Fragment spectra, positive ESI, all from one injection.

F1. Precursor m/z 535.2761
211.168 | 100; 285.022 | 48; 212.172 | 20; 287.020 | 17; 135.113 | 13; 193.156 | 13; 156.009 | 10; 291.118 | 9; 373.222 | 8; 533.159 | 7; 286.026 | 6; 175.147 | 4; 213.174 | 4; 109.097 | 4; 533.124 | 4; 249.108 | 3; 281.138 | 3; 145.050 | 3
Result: C25H43O12+; most likely C25H42O12 as [M+H]+. No structure assigned. Confidence 0.80. Retention 158 s.
Peaks: m/z 175.147 C13H19+; m/z 193.156 C13H21O+; m/z 211.168 C13H23O2+; m/z 285.022 C11H9O9+; m/z 291.118 C23H15+; m/z 373.222 C19H33O7+

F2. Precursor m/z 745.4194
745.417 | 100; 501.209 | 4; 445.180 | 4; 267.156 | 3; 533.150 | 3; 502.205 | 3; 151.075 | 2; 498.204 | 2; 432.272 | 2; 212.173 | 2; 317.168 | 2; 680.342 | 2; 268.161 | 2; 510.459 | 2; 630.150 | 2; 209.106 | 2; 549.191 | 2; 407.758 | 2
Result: Composition C32H66NaO17+; not identified further. This ion alone may not settle the call. Retention 166 s.

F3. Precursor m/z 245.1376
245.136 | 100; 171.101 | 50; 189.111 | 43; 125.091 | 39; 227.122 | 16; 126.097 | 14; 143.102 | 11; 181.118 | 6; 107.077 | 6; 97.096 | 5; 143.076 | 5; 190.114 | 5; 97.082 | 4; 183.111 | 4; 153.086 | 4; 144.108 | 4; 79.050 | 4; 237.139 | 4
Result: Composition C12H21O5+; not identified further. Retention 164 s.

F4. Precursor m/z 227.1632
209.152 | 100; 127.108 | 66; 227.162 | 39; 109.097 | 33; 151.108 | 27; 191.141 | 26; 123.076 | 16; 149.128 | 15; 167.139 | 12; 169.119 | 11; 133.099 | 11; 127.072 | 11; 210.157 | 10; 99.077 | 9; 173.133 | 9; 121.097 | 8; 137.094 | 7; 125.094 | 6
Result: C13H23O3+; most likely C13H22O3 as [M+H]+. No structure assigned. Much of the strong signal is not assigned to this ion. Retention 162 s.

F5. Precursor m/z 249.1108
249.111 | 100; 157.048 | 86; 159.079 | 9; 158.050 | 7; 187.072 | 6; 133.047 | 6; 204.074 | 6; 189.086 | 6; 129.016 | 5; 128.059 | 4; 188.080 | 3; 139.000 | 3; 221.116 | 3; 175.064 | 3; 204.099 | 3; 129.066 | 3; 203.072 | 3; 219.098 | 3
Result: Composition C14H17O4+; not identified further. A better scan would help confirm this. Confidence 0.97. Retention 157 s.
Peaks: m/z 129.016 C5H5O4+; m/z 157.048 C7H9O4+ (loss of C7H8); m/z 159.079 C11H11O+ (loss of C3H6O3); m/z 249.111 precursor

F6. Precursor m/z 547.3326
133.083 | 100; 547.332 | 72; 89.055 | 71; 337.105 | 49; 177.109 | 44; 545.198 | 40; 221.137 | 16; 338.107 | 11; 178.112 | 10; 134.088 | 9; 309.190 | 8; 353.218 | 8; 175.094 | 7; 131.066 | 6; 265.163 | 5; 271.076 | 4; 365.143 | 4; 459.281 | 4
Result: Composition C24H51O13+; not identified further. Much of the strong signal is not assigned to this ion. Retention 157 s.

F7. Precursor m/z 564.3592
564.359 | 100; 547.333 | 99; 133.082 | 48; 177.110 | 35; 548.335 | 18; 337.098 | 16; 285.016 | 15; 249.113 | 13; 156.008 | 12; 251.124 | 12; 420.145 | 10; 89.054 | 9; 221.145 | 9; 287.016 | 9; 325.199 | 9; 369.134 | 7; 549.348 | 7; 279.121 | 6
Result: [M+NH4]+ of C24H50O13, probably dodecaethylene glycol, OCCOCCOCCOCCOCCOCCOCCOCCOCCOCCOCCOCCO. A better scan would help confirm this. Confidence 0.79. Retention 157 s.
Peaks: m/z 177.110 C8H17O4+; m/z 249.113 C14H17O4+; m/z 279.121 C15H19O5+; m/z 337.098 C9H21O13+; m/z 547.333 C24H51O13+ (loss of NH3); m/z 564.359 precursor
Chance of each structure for C24H50O13 [M+NH4]+: dodecaethylene glycol, OCCOCCOCCOCCOCCOCCOCCOCCOCCOCCOCCOCCO (79%); other (21%)

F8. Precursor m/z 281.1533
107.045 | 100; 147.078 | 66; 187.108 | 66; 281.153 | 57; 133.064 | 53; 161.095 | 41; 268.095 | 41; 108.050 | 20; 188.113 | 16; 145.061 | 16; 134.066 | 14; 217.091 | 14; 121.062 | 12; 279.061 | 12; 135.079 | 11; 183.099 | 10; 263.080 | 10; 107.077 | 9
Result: Best ion formula, uncertain: C19H21O2+. A better scan would help confirm this. Much of the strong signal is not assigned to this ion. Retention 168 s.

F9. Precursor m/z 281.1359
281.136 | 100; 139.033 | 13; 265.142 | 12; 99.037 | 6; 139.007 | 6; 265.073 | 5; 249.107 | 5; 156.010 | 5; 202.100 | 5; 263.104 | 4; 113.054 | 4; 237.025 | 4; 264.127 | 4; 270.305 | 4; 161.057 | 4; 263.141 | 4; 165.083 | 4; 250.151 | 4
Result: Best ion formula, uncertain: C15H21O5+. A better scan would help confirm this. Retention 159 s.

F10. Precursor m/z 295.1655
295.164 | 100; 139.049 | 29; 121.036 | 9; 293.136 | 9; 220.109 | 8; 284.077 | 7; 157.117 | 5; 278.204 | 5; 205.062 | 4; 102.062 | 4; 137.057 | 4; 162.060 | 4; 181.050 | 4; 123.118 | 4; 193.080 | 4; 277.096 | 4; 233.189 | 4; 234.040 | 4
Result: Best ion formula, uncertain: C15H23N2O4+. A better scan would help confirm this. Retention 161 s.

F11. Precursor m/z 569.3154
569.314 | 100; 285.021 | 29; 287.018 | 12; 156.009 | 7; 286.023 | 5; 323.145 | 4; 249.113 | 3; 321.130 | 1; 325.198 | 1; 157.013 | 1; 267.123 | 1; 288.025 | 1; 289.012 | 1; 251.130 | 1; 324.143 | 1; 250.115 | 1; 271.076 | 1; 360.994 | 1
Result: [M+Na]+ of C24H50O13, probably dodecaethylene glycol, OCCOCCOCCOCCOCCOCCOCCOCCOCCOCCOCCOCCO. This ion alone may not settle the call. Confidence 0.77. Retention 158 s.
Peaks: m/z 249.113 C14H17O4+

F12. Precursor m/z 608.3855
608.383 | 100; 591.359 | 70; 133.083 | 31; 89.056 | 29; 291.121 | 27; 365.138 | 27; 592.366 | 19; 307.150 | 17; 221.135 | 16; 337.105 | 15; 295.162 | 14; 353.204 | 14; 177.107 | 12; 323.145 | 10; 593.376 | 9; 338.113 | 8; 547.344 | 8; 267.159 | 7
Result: Composition C26H58NO14+; not identified further. A better scan would help confirm this. Retention 159 s.

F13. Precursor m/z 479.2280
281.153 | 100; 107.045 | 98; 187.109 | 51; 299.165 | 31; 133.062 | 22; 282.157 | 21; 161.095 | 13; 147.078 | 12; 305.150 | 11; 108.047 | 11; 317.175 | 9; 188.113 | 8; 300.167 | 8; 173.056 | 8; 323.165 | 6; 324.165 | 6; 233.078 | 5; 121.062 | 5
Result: C25H35O9+; most likely C25H34O9 as [M+H]+. No structure assigned. A better scan would help confirm this. Confidence 0.86. Retention 167 s.
Peaks: m/z 147.078 C10H11O+; m/z 161.095 C11H13O+; m/z 187.109 C13H15O+; m/z 233.078 C13H13O4+; m/z 281.153 C19H21O2+; m/z 299.165 C19H23O3+; m/z 317.175 C19H25O4+
Chance of each structure for C25H34O9 [M+H]+: OCC1OC(OC(CCc2ccc(O)cc2)CC(O)CCc2ccc(O)cc2)C(O)C(O)C1O (20%); other (80%)

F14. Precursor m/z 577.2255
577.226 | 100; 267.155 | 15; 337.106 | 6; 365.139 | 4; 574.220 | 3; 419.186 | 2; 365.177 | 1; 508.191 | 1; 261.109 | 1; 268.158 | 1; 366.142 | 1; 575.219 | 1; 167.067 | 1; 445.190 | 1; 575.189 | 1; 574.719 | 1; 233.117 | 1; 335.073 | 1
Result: C27H38NaO12+; most likely C27H38O12 as [M+Na]+. No structure assigned. This ion alone may not settle the call. Confidence 0.83. Retention 162 s.
Peaks: m/z 167.067 C7H12NaO3+; m/z 233.117 C14H17O3+; m/z 365.139 C13H26NaO10+

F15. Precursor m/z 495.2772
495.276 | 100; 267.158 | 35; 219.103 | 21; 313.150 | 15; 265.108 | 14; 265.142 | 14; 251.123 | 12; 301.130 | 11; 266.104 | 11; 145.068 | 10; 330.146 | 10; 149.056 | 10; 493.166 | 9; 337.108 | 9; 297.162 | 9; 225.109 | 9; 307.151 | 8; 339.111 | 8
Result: Best ion formula, uncertain: C21H44NaO11+. This ion alone may not settle the call. Retention 161 s.

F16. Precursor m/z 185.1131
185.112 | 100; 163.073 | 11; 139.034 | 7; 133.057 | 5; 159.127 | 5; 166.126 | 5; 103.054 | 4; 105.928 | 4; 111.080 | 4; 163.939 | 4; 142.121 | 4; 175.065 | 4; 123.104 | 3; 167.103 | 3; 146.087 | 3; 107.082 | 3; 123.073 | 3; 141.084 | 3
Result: Precursor loses H2O to 167.103. Retention 166 s.

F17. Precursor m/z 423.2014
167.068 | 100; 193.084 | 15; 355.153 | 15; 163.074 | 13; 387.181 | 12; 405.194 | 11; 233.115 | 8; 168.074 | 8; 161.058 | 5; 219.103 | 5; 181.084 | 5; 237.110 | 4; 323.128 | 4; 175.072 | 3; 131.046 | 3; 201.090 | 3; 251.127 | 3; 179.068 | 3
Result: Tentatively 5,5'-Dimethoxysecoisolariciresinol, COc1cc(CC(CO)C(CO)Cc2cc(OC)c(O)c(OC)c2)cc(OC)c1O (C22H30O8, [M+H]+). Confidence 0.58. Retention 162 s.
Peaks: m/z 161.058 C10H9O2+; m/z 163.074 C10H11O2+; m/z 167.068 C9H11O3+; m/z 181.084 C10H13O3+; m/z 193.084 C11H13O3+; m/z 219.103 C13H15O3+; m/z 233.115 C14H17O3+; m/z 237.110 C13H17O4+; m/z 323.128 C20H19O4+; m/z 355.153 C21H23O5+ (loss of CH8O3); m/z 387.181 C22H27O6+ (loss of 2 H2O)
Chance of each structure for C22H30O8 [M+H]+: 5,5'-Dimethoxysecoisolariciresinol, COc1cc(CC(CO)C(CO)Cc2cc(OC)c(O)c(OC)c2)cc(OC)c1O (58%); other (42%)

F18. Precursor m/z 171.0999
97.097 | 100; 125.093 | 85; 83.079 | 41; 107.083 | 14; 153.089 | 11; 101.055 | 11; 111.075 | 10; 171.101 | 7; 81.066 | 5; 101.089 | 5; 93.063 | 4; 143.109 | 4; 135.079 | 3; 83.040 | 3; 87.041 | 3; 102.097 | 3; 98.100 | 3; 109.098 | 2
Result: Composition C9H15O3+; not identified further. A better scan would help confirm this. Much of the strong signal is not assigned to this ion. Retention 169 s.

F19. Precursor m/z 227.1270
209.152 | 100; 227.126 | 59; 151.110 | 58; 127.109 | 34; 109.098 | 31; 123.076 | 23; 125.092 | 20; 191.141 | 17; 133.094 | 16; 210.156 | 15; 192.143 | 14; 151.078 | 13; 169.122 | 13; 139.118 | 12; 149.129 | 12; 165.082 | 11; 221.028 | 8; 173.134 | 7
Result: Best ion formula, uncertain: C12H19O4+. A better scan would help confirm this. Much of the strong signal is not assigned to this ion. Retention 164 s.

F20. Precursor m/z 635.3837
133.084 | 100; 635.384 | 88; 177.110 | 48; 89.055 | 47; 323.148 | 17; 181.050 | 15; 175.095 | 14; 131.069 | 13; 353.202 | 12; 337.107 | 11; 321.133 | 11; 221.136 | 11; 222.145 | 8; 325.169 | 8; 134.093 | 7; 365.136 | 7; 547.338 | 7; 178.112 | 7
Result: [M+H]+ of C28H58O15, probably HO-PEG14-OH, OCCOCCOCCOCCOCCOCCOCCOCCOCCOCCOCCOCCOCCOCCO. Confidence 0.83. Retention 161 s.
Peaks: m/z 131.069 C6H11O3+; m/z 133.084 C6H13O3+; m/z 175.095 C8H15O4+; m/z 177.110 C8H17O4+; m/z 181.050 C9H9O4+; m/z 221.136 C10H21O5+; m/z 321.133 C17H21O6+; m/z 323.148 C17H23O6+; m/z 635.384 precursor
Chance of each structure for C28H58O15 [M+H]+: HO-PEG14-OH, OCCOCCOCCOCCOCCOCCOCCOCCOCCOCCOCCOCCOCCOCCO (83%); other (17%)

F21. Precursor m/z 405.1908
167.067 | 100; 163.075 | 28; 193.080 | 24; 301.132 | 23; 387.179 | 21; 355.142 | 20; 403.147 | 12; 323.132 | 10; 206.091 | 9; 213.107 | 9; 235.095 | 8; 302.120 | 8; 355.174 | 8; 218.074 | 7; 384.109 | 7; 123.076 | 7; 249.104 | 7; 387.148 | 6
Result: Composition C22H29O7+; not identified further. A better scan would help confirm this. Much of the strong signal is not assigned to this ion. Retention 163 s.

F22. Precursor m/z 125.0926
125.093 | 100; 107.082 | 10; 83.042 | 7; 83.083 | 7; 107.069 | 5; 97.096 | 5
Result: Best ion formula, uncertain: C6H14NaO+. A better scan would help confirm this. Retention 169 s.

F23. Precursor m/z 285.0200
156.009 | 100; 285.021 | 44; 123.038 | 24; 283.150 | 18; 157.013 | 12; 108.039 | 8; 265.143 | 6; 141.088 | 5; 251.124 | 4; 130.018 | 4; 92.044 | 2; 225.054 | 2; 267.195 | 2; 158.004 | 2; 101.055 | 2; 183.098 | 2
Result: Tentatively Sulfaclozine, Nc1ccc(S(=O)(=O)Nc2cncc(Cl)n2)cc1 (C10H9ClN4O2S, [M+H]+). A better scan would help confirm this. Confidence 0.52. Retention 159 s.
Chance of each structure for C10H9ClN4O2S [M+H]+: Sulfaclozine, Nc1ccc(S(=O)(=O)Nc2cncc(Cl)n2)cc1 (52%); Sulfachloropyridazine, Nc1ccc(S(=O)(=O)Nc2ccc(Cl)nn2)cc1 (22%); other (26%)

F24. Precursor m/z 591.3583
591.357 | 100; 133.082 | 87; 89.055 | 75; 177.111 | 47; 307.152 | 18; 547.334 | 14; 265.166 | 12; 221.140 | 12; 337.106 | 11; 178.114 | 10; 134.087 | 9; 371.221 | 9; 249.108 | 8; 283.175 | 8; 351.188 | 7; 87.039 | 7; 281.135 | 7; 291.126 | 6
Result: Composition C26H55O14+; not identified further. A better scan would help confirm this. Retention 159 s.

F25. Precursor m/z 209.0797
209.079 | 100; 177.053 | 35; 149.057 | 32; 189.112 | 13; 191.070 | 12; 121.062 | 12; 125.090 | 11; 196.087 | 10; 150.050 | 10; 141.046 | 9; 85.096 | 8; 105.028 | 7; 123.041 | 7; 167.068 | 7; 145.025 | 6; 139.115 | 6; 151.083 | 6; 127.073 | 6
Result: Best ion formula, uncertain: C11H13O4+. Retention 169 s.

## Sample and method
Organism: Homo sapiens
MS platform: maXis
Sample: material: skin; clinical group: healthy
Dataset: DrugMetabolism
MassIVE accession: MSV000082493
